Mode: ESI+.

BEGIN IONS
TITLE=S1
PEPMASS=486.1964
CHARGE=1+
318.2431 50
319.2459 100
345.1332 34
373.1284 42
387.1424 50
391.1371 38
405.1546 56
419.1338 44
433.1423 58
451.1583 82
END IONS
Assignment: The ion is C22H32NO11+. tR 4.8 min.
Fragment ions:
345.1332: C19H21O6+
373.1284: C20H21O7+
405.1546: C21H25O8+ loss of CH7NO3
419.1338: C21H23O9+ loss of CH9NO2

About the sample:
Source given for the study: environmental samples
Instrument: Q Exactive
Setting: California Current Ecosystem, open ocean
Material: seawater dissolved organic matter
Extract: solid-phase extraction, PPL cartridge
Study: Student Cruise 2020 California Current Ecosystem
